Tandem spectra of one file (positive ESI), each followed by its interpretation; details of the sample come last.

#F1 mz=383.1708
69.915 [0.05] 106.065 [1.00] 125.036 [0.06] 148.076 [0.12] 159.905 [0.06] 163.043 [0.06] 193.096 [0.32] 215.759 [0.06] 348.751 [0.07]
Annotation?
C20H23N4O4+; most likely C20H22N4O4 as [M+H]+. No structure assigned. Observed at 182 s.
Annotated peaks: 106.065 C7H8N+ | 148.076 C9H10NO+ | 193.096 C10H13N2O2+

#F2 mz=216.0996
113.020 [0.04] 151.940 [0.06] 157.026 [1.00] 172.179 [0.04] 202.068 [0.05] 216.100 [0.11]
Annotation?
C11H15NNaO2+; most likely C11H15NO2 as [M+Na]+. No structure assigned. Observed at 16 s.
Annotated peaks: 157.026 C8H6NaO2+ | 216.100 C11H15NNaO2+ (precursor)

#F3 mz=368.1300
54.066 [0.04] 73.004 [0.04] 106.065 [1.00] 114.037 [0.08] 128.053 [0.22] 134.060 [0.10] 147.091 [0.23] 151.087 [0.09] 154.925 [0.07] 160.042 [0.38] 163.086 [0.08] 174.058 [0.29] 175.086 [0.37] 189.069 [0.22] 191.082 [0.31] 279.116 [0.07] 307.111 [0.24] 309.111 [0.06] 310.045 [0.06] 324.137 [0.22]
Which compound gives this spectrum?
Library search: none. Formula: undetermined. Observed at 206 s.

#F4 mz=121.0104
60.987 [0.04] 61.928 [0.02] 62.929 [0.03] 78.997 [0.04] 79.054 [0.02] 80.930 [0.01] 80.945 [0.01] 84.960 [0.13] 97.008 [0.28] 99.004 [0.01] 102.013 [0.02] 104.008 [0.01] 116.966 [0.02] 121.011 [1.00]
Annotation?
Best ion formula, uncertain: C7H5S+. Possibly formed in the source. Observed at 135 s.

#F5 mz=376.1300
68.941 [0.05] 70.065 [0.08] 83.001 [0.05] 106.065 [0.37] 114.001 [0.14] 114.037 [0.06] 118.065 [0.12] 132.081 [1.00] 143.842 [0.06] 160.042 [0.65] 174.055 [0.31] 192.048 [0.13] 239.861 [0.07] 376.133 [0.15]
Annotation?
C18H22N3O4S+; most likely C18H21N3O4S as [M+H]+. No structure assigned. Observed at 132 s.
Annotated peaks: 70.065 C4H8N+ | 106.065 C7H8N+ | 114.001 C4H4NOS+ | 114.037 C5H8NS+ | 118.065 C8H8N+ | 132.081 C9H10N+ | 160.042 C6H10NO2S+ | 174.055 C10H8NO2+ | 192.048 C10H10NOS+ | 376.133 C18H22N3O4S+ (precursor)

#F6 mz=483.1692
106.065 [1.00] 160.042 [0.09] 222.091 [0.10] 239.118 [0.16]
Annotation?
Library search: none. Candidate ion formulas, none certain: C24H27N4O5S+, score 0.16. Observed at 183 s.

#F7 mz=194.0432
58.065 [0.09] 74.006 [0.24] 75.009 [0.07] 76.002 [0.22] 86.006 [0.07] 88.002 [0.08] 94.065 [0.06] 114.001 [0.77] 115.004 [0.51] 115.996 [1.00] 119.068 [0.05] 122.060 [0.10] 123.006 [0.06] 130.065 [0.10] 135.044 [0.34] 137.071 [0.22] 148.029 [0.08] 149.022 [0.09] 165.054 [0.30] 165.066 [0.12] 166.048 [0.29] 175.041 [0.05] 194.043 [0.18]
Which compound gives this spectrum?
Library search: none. Formula: undetermined. Precursor loses CO to 166.048, C6H6 to 115.996. Observed at 133 s.

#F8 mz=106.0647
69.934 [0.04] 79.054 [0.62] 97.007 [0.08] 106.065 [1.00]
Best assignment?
Best ion formula, uncertain: C7H8N+. The call may need more than this one scan. Observed at 74 s.
Annotated peaks: 79.054 C6H7+ | 106.065 C7H8N+ (precursor)

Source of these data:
Species named by the depositors: Mus musculus
Mass spectrometer: Q Exactive
Method: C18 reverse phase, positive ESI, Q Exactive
Project: ABX 3D Mouse Plates 17-21
